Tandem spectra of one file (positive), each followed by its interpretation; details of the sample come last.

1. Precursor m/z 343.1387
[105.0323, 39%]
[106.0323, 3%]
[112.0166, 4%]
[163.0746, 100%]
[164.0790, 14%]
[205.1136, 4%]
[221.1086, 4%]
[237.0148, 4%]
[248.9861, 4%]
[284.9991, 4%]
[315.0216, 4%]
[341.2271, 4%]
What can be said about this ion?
Tentative composition C16H23O8+. This ion alone may not settle the call. (p = 0.74). It comes off at 93 s.
Peaks:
m/z 105.0323 C7H5O+
m/z 163.0746 C10H11O2+

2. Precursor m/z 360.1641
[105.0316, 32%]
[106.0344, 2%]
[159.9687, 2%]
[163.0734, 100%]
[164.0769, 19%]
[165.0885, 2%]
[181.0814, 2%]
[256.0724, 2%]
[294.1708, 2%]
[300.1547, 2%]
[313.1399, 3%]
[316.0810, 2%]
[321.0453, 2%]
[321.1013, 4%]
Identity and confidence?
C16H26NO8+; most likely C16H22O8 as [M+NH4]+. No structure assigned. A better scan would help confirm this. (p = 0.74). It comes off at 104 s.
Peaks:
m/z 105.0316 C7H5O+
m/z 163.0734 C10H11O2+

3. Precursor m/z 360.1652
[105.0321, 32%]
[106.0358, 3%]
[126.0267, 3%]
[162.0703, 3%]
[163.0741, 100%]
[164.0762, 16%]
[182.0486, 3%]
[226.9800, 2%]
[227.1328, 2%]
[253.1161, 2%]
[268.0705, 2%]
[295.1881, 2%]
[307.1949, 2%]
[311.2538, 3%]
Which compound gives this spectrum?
C16H26NO8+; most likely C16H22O8 as [M+NH4]+. No structure assigned. A better scan would help confirm this. (p = 0.73). It comes off at 108 s.
Peaks:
m/z 105.0321 C7H5O+
m/z 163.0741 C10H11O2+

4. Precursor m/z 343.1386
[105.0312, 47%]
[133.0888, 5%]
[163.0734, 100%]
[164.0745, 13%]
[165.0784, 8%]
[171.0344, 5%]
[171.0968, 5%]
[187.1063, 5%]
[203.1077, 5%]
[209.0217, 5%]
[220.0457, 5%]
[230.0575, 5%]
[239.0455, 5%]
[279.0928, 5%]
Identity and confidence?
Tentative composition C16H23O8+. This ion alone may not settle the call. (p = 0.74). It comes off at 124 s.
Peaks:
m/z 105.0312 C7H5O+
m/z 163.0734 C10H11O2+
m/z 203.1077 C13H15O2+

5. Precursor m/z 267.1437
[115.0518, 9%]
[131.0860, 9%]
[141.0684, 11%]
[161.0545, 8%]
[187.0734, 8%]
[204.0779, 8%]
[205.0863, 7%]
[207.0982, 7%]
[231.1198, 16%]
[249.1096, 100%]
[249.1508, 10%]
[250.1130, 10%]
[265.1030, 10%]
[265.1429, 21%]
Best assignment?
Tentative composition C11H23O7+. This ion alone may not settle the call. Some main peaks are unassigned, so the spectrum may be mixed. It comes off at 154 s.

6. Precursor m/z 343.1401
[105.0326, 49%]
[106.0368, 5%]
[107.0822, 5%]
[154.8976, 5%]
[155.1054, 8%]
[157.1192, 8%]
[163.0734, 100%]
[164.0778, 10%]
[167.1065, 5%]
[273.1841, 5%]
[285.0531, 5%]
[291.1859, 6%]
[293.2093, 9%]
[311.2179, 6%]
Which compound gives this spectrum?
Tentative composition C16H23O8+. This ion alone may not settle the call. (p = 0.56). It comes off at 263 s.
Peaks:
m/z 105.0326 C7H5O+
m/z 155.1054 C9H15O2+
m/z 163.0734 C10H11O2+
m/z 167.1065 C10H15O2+

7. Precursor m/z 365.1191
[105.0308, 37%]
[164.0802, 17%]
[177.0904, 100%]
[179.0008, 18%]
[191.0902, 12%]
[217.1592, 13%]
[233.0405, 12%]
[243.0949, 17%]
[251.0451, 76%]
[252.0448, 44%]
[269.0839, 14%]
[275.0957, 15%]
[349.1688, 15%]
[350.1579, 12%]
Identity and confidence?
Tentative composition C16H22NaO8+. This ion alone may not settle the call. It comes off at 287 s.

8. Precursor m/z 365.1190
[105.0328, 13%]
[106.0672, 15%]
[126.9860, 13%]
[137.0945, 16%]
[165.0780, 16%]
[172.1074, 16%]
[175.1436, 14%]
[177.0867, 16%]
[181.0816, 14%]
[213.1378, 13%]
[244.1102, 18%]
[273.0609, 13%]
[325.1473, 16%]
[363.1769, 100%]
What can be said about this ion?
Tentative composition C16H22NaO8+. This ion alone may not settle the call. It comes off at 295 s.

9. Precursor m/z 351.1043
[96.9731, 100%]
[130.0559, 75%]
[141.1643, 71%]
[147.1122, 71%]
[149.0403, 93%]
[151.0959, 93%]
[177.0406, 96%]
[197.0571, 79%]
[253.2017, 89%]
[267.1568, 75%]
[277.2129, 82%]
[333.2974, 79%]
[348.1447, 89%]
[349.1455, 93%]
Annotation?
Tentative composition C16H16N4NaO4+. This ion alone may not settle the call. It comes off at 341 s.

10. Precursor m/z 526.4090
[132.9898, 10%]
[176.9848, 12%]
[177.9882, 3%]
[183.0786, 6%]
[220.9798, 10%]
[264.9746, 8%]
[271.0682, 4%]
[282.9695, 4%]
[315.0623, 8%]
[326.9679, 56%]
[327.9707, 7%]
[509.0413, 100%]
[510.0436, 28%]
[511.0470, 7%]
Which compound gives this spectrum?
Tentative composition C30H56NO6+. This ion alone may not settle the call. Some main peaks are unassigned, so the spectrum may be mixed. It comes off at 405 s.

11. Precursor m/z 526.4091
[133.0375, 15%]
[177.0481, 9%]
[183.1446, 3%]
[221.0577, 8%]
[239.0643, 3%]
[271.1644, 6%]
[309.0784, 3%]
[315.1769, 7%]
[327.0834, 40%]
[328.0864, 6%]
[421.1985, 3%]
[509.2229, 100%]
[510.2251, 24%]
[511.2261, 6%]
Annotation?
Tentative composition C30H56NO6+. This ion alone may not settle the call. Some main peaks are unassigned, so the spectrum may be mixed. It comes off at 406 s.

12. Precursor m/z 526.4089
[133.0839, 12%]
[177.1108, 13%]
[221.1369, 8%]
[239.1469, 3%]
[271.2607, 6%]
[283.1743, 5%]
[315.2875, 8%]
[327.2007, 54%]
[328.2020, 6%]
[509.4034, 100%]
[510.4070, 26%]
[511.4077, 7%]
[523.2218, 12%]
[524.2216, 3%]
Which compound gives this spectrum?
Tentative composition C30H56NO6+. This ion alone may not settle the call. (p = 0.50). It comes off at 407 s.
Peaks:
m/z 271.2607 C17H35O2+
m/z 315.2875 C19H39O3+

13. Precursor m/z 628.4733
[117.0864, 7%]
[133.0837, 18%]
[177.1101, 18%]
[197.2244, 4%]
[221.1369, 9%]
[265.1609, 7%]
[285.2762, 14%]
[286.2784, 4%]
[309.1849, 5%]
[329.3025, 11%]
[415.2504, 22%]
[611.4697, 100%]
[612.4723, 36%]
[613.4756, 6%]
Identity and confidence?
[M+H]+ of C34H65N3O5S; a weak lead is Squalamine, CC(C)C(CCC(C)C1CCC2C3C(O)CC4CC(NCCCNCCCCN)CCC4(C)C3CCC12C)OS(=O)(=O)O or something close to it. (p = 0.50). It comes off at 438 s.
Structure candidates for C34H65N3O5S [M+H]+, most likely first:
0.37 Squalamine, CC(C)C(CCC(C)C1CCC2C3C(O)CC4CC(NCCCNCCCCN)CCC4(C)C3CCC12C)OS(=O)(=O)O
0.63 none of these
Peaks:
m/z 265.1609 C16H25OS+
m/z 285.2762 C18H37O2+
m/z 329.3025 C20H41O3+
m/z 415.2504 C22H39O5S+

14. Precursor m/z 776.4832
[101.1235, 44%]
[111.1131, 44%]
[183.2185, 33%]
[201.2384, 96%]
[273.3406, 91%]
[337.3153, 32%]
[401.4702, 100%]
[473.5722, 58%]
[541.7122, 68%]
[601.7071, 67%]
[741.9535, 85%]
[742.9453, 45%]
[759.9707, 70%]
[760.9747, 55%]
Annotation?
Tentative composition C39H70NO14+. A better scan would help confirm this. Some main peaks are unassigned, so the spectrum may be mixed. It comes off at 468 s.

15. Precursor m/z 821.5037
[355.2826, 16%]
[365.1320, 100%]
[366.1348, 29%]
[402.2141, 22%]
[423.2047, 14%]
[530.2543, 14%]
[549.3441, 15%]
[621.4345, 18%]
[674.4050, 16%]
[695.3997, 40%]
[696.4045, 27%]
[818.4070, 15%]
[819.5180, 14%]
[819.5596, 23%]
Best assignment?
Tentative composition C43H74NaO13+. This ion alone may not settle the call. (p = 0.70). It comes off at 543 s.
Peaks:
m/z 549.3441 C31H49O8+

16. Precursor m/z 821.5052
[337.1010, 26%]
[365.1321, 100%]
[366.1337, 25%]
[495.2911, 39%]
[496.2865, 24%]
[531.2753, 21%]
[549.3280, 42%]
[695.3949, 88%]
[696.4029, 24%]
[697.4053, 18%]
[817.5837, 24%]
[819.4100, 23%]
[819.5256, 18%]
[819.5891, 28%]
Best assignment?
Tentative composition C43H74NaO13+. This ion alone may not settle the call. (p = 0.69). It comes off at 546 s.

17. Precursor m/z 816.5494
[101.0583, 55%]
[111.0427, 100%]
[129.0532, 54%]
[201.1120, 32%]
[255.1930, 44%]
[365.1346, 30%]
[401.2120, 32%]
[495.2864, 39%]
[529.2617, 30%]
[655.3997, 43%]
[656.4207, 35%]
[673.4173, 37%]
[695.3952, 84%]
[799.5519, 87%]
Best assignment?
Tentative composition C43H78NO13+. A better scan would help confirm this. (p = 0.77). It comes off at 547 s.
Peaks:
m/z 101.0583 C5H9O2+
m/z 111.0427 C6H7O2+
m/z 129.0532 C6H9O3+
m/z 201.1120 C10H17O4+
m/z 255.1930 C15H27O3+
m/z 529.2617 C26H41O11+
m/z 655.3997 C35H59O11+
m/z 656.4207 C31H62NO13+
m/z 673.4173 C35H61O12+

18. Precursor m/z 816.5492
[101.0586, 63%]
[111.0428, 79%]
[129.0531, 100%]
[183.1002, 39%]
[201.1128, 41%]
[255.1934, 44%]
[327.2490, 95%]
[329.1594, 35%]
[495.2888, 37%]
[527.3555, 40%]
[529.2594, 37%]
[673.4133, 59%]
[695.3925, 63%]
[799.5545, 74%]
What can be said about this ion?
Tentative composition C43H78NO13+. (p = 0.79). It comes off at 549 s.
Peaks:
m/z 101.0586 C5H9O2+
m/z 111.0428 C6H7O2+
m/z 129.0531 C6H9O3+
m/z 183.1002 C10H15O3+
m/z 201.1128 C10H17O4+
m/z 255.1934 C15H27O3+
m/z 327.2490 C19H35O4+
m/z 329.1594 C16H25O7+
m/z 495.2888 C27H43O8+
m/z 527.3555 C29H51O8+
m/z 529.2594 C26H41O11+
m/z 673.4133 C35H61O12+

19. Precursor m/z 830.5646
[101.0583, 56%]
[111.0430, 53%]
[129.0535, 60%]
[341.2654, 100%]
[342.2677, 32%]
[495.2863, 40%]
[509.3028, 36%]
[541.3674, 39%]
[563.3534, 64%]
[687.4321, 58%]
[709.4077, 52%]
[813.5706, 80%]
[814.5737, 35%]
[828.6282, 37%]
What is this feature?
Tentative composition C44H80NO13+. (p = 0.59). It comes off at 560 s.
Peaks:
m/z 101.0583 C5H9O2+
m/z 111.0430 C6H7O2+
m/z 129.0535 C6H9O3+
m/z 341.2654 C20H37O4+
m/z 509.3028 C28H45O8+
m/z 541.3674 C30H53O8+
m/z 687.4321 C36H63O12+

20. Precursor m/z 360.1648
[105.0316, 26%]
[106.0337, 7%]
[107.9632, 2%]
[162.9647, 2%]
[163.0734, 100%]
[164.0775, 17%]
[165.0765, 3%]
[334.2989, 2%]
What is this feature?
C16H26NO8+; most likely C16H22O8 as [M+NH4]+. No structure assigned. A better scan would help confirm this. (p = 0.74). It comes off at 582 s.
Peaks:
m/z 105.0316 C7H5O+
m/z 163.0734 C10H11O2+

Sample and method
Source: Homo sapiens
Acquired on: maXis
Preparation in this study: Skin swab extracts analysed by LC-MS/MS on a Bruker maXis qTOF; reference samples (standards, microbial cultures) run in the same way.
Material: skin swab
Title: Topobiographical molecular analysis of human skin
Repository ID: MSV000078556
